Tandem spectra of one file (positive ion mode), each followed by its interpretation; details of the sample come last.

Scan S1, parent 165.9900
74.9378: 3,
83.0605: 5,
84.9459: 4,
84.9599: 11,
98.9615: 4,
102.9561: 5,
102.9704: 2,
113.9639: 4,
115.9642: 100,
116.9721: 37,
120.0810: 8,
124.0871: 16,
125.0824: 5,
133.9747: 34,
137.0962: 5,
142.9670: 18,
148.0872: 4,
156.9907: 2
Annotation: Reads as inorganic or metal-containing ion. Estimated probability 0.80. It comes off at 424 s.

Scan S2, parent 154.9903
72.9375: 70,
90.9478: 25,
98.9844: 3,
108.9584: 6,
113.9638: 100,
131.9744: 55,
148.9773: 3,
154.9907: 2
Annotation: Reads as inorganic or metal-containing ion. Estimated probability 0.80. It comes off at 424 s.

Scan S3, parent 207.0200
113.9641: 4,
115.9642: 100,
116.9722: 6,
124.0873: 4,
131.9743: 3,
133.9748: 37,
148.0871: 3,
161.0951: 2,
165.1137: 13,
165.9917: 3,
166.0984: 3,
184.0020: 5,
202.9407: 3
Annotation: Reads as inorganic or metal-containing ion. This scan alone may not settle the call. Estimated probability 0.78. It comes off at 426 s.

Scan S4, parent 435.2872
67.0546: 13 [C5H7+],
70.9289: 5,
76.9773: 5,
81.0701: 25 [C6H9+],
82.9224: 5,
83.0861: 7 [C6H11+],
95.0857: 28 [C7H11+],
97.1014: 8 [C7H13+],
109.1012: 13 [C8H13+],
113.0000: 100 [CH6O4P+],
121.1006: 5 [C9H13+],
123.1164: 6 [C9H15+],
169.0259: 13 [C4H10O5P+],
172.9519: 6,
184.8830: 6,
245.8443: 6,
329.3592: 7
Annotation: Best ion formula, uncertain: C22H44O6P+. Estimated probability 0.54. It comes off at 430 s.
Possible structures for C22H43O6P [M+H]+ (probability): CCCCCC=CCC=CCCCCCCCCOCC(O)COP(=O)(O)OC (in silico), p=20%; something else, p=80%

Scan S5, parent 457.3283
91.0545: 2,
93.0701: 5 [C7H9+],
95.0854: 5 [C7H11+],
107.0857: 4 [C8H11+],
109.1012: 2,
112.9999: 41 [CH6O4P+],
119.0863: 2,
121.1016: 2,
149.1331: 3,
169.0262: 100 [C4H10O5P+],
177.1649: 3,
201.1638: 3,
271.2437: 5,
289.2533: 13 [C20H33O+],
321.2779: 16 [C21H37O2+],
322.2817: 3,
457.3282: 56 [precursor]
Annotation: Best ion formula, uncertain: C22H50O7P+. This ion alone may not settle the call. Estimated probability 0.51. It comes off at 431 s.

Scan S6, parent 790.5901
86.0967: 6,
87.0441: 17 [C4H7O2+],
89.0599: 100 [C4H9O2+],
91.9323: 4,
99.0378: 4,
133.0861: 54 [C6H13O3+],
177.1128: 6 [C8H17O4+],
317.9939: 4,
334.1749: 4
Annotation: Best ion formula, uncertain: C39H84NO14+. Estimated probability 0.58. It comes off at 433 s.
Possible structures for C39H80O14 [M+NH4]+ (probability): CCCCCCCCCCCCCOCCOCCOCCOCCOCCOCCOCCOCCOCCOCCOCCOCCOCCO, p=47%; something else, p=53%

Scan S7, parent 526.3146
57.0340: 3,
57.0704: 16 [C4H9+],
60.0449: 13 [C2H6NO+],
67.0546: 2,
69.0702: 4,
71.0858: 19 [C5H11+],
81.0701: 4,
83.0858: 3,
85.1013: 7 [C6H13+],
88.0394: 71 [C3H6NO2+],
95.0856: 17 [C7H11+],
97.1014: 4,
98.9844: 12 [H4O4P+],
104.1073: 14 [C5H14NO+],
106.0500: 36 [C3H8NO3+],
109.1012: 6 [C8H13+],
123.1172: 2,
155.0105: 39 [C3H8O5P+],
173.0213: 3,
184.0736: 14 [C5H15NO4P+],
185.0762: 2,
267.2683: 3,
341.3055: 100 [C21H41O3+],
342.3086: 8,
354.3009: 10 [C21H40NO3+],
421.2721: 13 [C21H42O6P+]
Annotation: Tentatively the lipid LPS 18:0 (C24H48NO9P, [M+H]+). Estimated probability 0.69. It comes off at 433 s.

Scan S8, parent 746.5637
59.0496: 3,
87.0443: 14 [C4H7O2+],
89.0599: 100 [C4H9O2+],
133.0860: 55 [C6H13O3+],
141.0753: 2,
175.0980: 3,
177.1122: 12 [C8H17O4+],
274.3079: 2,
334.2068: 2,
358.6537: 2,
566.4640: 2
Annotation: Likely formula C37H76O13 ([M+NH4]+, ion C37H80NO13+). Likely class: Organooxygen compounds. Estimated probability 0.89. It comes off at 434 s.
Possible structures for C37H76O13 [M+NH4]+ (probability): CCCCCCCCCCCCCOCCOCCOCCOCCOCCOCCOCCOCCOCCOCCOCCOCCO, p=46%; CC(C)CCCCCCCCCCOCCOCCOCCOCCOCCOCCOCCOCCOCCOCCOCCOCCO, p=4%; something else, p=50%

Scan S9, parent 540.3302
56.0244: 3,
57.0340: 4,
57.0706: 15 [C4H9+],
67.0547: 4,
71.0859: 6 [C5H11+],
81.0701: 7 [C6H9+],
85.1015: 7 [C6H13+],
86.0963: 5 [C5H12N+],
88.0394: 69 [C3H6NO2+],
95.0852: 5 [C7H11+],
98.9844: 8 [H4O4P+],
104.1071: 26 [C5H14NO+],
106.0500: 29 [C3H8NO3+],
155.0109: 40 [C3H8O5P+],
184.0735: 23 [C5H15NO4P+],
185.0789: 7,
355.3214: 100 [C22H43O3+],
356.3256: 5,
368.3162: 7 [C22H42NO3+],
435.2916: 10
Annotation: Tentatively the lipid LPS 19:0 (C25H50NO9P, [M+H]+). Estimated probability 0.66. It comes off at 435 s.

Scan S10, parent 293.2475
55.0548: 5 [C4H7+],
67.0546: 75 [C5H7+],
69.0702: 11 [C5H9+],
79.0548: 9 [C6H7+],
81.0701: 100 [C6H9+],
83.0859: 9 [C6H11+],
93.0700: 15 [C7H9+],
95.0856: 94 [C7H11+],
107.0857: 13 [C8H11+],
109.1013: 56 [C8H13+],
119.0861: 8 [C9H11+],
121.1011: 16 [C9H13+],
123.1170: 34 [C9H15+],
131.0860: 5 [C10H11+],
133.1013: 6 [C10H13+],
135.1169: 13 [C10H15+],
137.1329: 16 [C10H17+],
147.1171: 5 [C11H15+],
151.1120: 10 [C10H15O+],
151.1482: 5 [C11H19+],
159.1173: 9 [C12H15+],
161.1326: 5 [C12H17+],
163.1483: 9 [C12H19+],
173.1324: 15,
187.1475: 4,
243.2092: 5,
261.2218: 9 [C18H29O+ (loss of CH4O)],
293.2484: 17 [precursor]
Annotation: Tentatively the lipid FA 18:3 methyl ester (C19H32O2, [M+H]+). Estimated probability 0.59. It comes off at 435 s.

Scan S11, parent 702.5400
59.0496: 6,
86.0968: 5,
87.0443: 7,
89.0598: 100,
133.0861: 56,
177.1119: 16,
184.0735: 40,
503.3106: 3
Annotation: Small ions: 133.0861 C6H13O3+, 89.0598 C4H9O2+, 87.0443 C4H7O2+, 86.0968 C5H12N+, 59.0496 C3H7O+. Possible markers: 133.0861 (polyethylene glycol unit), 89.0598 (polyethylene glycol unit). It comes off at 435 s.

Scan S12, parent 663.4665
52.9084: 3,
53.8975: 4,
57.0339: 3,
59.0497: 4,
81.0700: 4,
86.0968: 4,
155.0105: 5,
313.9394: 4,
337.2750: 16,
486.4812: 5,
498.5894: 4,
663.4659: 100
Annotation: Small ions: 86.0968 C5H12N+, 81.0700 C6H9+, 59.0497 C3H7O+, 57.0339 C3H5O+. Possible markers: 86.0968 (leucine or isoleucine immonium). It comes off at 436 s.

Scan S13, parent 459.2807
68.0218: 4,
89.0598: 100 [C4H9O2+],
115.9675: 5,
121.8825: 5,
133.0860: 53 [C6H13O3+],
169.0257: 7,
177.1116: 6 [C8H17O4+],
200.8186: 5
Annotation: Tentatively decaethylene glycol, OCCOCCOCCOCCOCCOCCOCCOCCOCCOCCO (C20H42O11, [M+H]+). Likely class: Organooxygen compounds. Estimated probability 0.55. It comes off at 436 s.
Possible structures for C20H42O11 [M+H]+ (probability): decaethylene glycol, OCCOCCOCCOCCOCCOCCOCCOCCOCCOCCO, p=55%; something else, p=45%

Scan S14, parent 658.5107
59.0496: 5 [C3H7O+],
87.0442: 8 [C4H7O2+],
89.0598: 100 [C4H9O2+],
133.0860: 59 [C6H13O3+],
177.1125: 14 [C8H17O4+],
459.2782: 6
Annotation: Likely formula C33H68O11 ([M+NH4]+, ion C33H72NO11+). Likely class: Organooxygen compounds. Estimated probability 0.78. It comes off at 436 s.
Possible structures for C33H68O11 [M+NH4]+ (probability): C13-Alcohol-10-ethoxylate, CCCCCCCCCCCCCOCCOCCOCCOCCOCCOCCOCCOCCOCCOCCO, p=23%; CCCCCCCCCCCC(C)OCCOCCOCCOCCOCCOCCOCCOCCOCCOCCO, p=20%; CC(C)CCCCCCCCCCOCCOCCOCCOCCOCCOCCOCCOCCOCCOCCO, p=5%; something else, p=52%

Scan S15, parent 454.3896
60.0813: 11 [C3H10N+],
83.0859: 3,
85.0286: 100 [C4H5O2+],
133.8983: 3,
454.3895: 30 [precursor]
Annotation: Best ion formula, uncertain: C27H52NO4+. Likely class: Fatty Acyls. Estimated probability 0.86. It comes off at 437 s.

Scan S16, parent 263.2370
57.0703: 9 [C4H9+],
59.0495: 14 [C3H7O+],
67.0546: 73 [C5H7+],
69.0703: 14 [C5H9+],
81.0701: 82 [C6H9+],
83.0858: 14 [C6H11+],
84.9598: 9,
85.0650: 10 [C5H9O+],
93.0702: 15 [C7H9+],
95.0858: 100 [C7H11+],
99.0804: 11 [C6H11O+],
107.0859: 10 [C8H11+],
109.1015: 53 [C8H13+],
119.0855: 10 [C9H11+],
121.1014: 11 [C9H13+],
123.1172: 42 [C9H15+],
133.1011: 9 [C10H13+],
135.1167: 10 [C10H15+],
137.1329: 9 [C10H17+],
147.1168: 11 [C11H15+],
149.1331: 11 [C11H17+],
151.1485: 7 [C11H19+],
161.1326: 15 [C12H17+],
163.1483: 11 [C12H19+],
165.1650: 9,
175.1482: 9 [C13H19+ (loss of C5H12O)],
245.2260: 17 [C18H29+ (loss of H2O)],
263.2361: 84 [precursor]
Annotation: Composition C18H31O+; not identified further. Estimated probability 1.00. It comes off at 439 s.

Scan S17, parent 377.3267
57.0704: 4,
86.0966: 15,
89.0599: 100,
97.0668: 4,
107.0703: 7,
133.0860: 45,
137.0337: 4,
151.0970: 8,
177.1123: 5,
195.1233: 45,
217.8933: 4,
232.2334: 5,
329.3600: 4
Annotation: Small ions: 151.0970 C6H15O4+, 133.0860 C6H13O3+, 107.0703 C4H11O3+, 89.0599 C4H9O2+, 86.0966 C5H12N+. Possible markers: 133.0860 (polyethylene glycol unit), 89.0599 (polyethylene glycol unit), 86.0966 (leucine or isoleucine immonium). It comes off at 445 s.

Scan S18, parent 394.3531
57.0344: 5 [C3H5O+],
57.0704: 9 [C4H9+],
63.0282: 4,
71.0860: 7 [C5H11+],
73.1040: 5,
85.1014: 6 [C6H13+],
89.0598: 100,
93.0696: 6 [C7H9+],
95.0859: 8 [C7H11+],
98.9844: 22,
107.0703: 11 [C4H11O3+],
109.1010: 7 [C8H13+],
113.0002: 22,
119.0860: 5 [C9H11+],
133.0866: 35,
139.1772: 5,
151.0968: 6 [C6H15O4+],
155.0105: 62,
169.0265: 30,
195.1232: 73 [C8H19O5+],
283.1315: 6
Annotation: Best ion formula, uncertain: C21H48NO5+. Likely class: Organooxygen compounds. Estimated probability 0.67. It comes off at 445 s.
Possible structures for C21H44O5 [M+NH4]+ (probability): 2-[2-[2-(2-tridecoxyethoxy)ethoxy]ethoxy]ethanol, CCCCCCCCCCCCCOCCOCCOCCOCCO, p=27%; 2-[2-[2-(2-tridecan-7-yloxyethoxy)ethoxy]ethoxy]ethanol, CCCCCCC(CCCCCC)OCCOCCOCCOCCO, p=4%; CCCCCCCCCCCC(C)OCCOCCOCCOCCO (in silico), p=4%; something else, p=65%

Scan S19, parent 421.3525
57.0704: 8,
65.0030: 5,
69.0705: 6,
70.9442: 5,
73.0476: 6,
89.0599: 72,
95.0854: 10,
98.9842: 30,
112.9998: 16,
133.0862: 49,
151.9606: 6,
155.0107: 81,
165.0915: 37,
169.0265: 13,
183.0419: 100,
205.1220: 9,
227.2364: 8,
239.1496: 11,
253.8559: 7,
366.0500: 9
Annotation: Likely formula C23H48O6 ([M+H]+, ion C23H49O6+). Some main peaks are unassigned, so the spectrum may be mixed. It comes off at 446 s.

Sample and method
Source: Mus musculus
Instrument: Q Exactive
This injection: method: reverse phase C18, positive ESI, Q Exactive; extract: methanol-water (1:1); material: colon
Dataset: ABX 3D Mouse Plates 1-16
Tags: 3DMouse
Repository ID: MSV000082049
